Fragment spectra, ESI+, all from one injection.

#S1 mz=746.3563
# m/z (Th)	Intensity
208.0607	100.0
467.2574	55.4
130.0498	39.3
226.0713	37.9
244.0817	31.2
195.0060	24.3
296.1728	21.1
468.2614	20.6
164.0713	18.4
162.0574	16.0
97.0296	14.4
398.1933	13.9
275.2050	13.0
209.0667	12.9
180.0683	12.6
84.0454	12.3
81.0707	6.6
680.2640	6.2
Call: Fragments with one fitting formula: 130.0498 C5H8NO3+, 84.0454 C4H6NO+, 81.0707 C6H9+. It comes off at 4.3 min.

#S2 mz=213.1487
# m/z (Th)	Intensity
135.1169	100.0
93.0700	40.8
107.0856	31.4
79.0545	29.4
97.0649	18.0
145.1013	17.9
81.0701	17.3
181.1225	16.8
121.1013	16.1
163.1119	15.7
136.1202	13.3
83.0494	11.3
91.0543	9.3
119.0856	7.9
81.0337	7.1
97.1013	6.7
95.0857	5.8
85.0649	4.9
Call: Mass differences fit CH4O to 181.1225. Peaks explained: 135.1169 C10H15+, 107.0856 C8H11+, 93.0700 C7H9+. Ion C12H21O3+, likely [M+H]+ of C12H20O3; structure open. Confidence 0.82. It comes off at 5.2 min.

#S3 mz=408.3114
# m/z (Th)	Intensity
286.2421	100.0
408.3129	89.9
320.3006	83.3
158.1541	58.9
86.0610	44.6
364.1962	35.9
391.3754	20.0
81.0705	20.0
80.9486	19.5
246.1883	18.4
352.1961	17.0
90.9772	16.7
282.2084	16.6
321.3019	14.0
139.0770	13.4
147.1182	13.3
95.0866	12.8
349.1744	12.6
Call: Ion formula probably C24H42NO4+. A better scan would help confirm this. Some main peaks are unassigned, so the spectrum may be mixed. It comes off at 4.6 min.

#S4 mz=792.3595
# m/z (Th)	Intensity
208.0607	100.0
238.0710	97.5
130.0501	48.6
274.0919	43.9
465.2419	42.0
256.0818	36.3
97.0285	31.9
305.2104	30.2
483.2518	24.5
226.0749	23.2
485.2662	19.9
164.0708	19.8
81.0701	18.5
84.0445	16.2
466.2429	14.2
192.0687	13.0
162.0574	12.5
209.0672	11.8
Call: Fragments with one fitting formula: 130.0501 C5H8NO3+, 97.0285 C5H5O2+, 84.0445 C4H6NO+, 81.0701 C6H9+. It comes off at 3.8 min.

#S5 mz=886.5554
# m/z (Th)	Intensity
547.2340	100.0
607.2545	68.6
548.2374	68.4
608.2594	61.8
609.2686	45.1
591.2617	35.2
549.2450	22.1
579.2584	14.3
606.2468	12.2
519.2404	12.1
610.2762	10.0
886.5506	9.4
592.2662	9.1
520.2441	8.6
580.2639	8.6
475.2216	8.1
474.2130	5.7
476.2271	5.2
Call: Ion C55H73N4O6+, likely [M+H]+ of C55H72N4O6; structure open. What was isolated is the M+1 isotope of that ion. Confidence 0.71. It comes off at 6.7 min.

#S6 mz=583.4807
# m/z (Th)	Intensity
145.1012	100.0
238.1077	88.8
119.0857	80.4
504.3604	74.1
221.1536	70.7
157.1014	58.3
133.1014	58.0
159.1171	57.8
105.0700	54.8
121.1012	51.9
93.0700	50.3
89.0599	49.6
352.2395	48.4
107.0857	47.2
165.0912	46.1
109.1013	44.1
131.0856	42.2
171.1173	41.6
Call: Fragments with one fitting formula: 159.1171 C12H15+, 157.1014 C12H13+, 145.1012 C11H13+, 133.1014 C10H13+, 121.1012 C9H13+, 119.0857 C9H11+, 105.0700 C8H9+, 93.0700 C7H9+. It comes off at 5.9 min.

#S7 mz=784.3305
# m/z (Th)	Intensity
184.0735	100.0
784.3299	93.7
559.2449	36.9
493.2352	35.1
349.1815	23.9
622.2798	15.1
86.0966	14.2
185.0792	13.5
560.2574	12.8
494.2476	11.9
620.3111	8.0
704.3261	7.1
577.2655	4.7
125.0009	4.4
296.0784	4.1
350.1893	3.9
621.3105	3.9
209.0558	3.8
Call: Mass differences fit C6H10O5 to 622.2798. Fragments with one fitting formula: 86.0966 C5H12N+. It comes off at 3.8 min.

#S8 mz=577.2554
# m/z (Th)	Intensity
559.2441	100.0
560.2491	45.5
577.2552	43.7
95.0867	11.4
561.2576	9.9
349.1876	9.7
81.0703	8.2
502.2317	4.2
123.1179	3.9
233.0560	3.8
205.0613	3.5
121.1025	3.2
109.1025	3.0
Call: Mass differences fit H2O to 559.2441. Fragments with one fitting formula: 81.0703 C6H9+. Formula candidates: C32H37N2O8+, score 0.38. It comes off at 4.6 min.

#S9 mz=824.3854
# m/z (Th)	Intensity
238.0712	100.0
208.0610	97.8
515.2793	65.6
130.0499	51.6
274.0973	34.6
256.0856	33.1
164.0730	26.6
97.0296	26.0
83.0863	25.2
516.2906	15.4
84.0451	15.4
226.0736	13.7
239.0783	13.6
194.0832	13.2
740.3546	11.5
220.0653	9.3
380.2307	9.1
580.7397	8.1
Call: Fragments with one fitting formula: 130.0499 C5H8NO3+, 84.0451 C4H6NO+, 83.0863 C6H11+. It comes off at 4.1 min.

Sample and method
Organism: Zea mays
Mass spectrometer: Q-Exactive
Preparation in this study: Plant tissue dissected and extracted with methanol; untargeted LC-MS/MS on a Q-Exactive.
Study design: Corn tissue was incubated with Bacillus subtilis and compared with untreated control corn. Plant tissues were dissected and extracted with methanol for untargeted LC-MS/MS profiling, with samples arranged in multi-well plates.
Extract: methanol
Material: corn plant tissue
Treatment: untreated control
Project: Corn-Bacillus Interaction V
MassIVE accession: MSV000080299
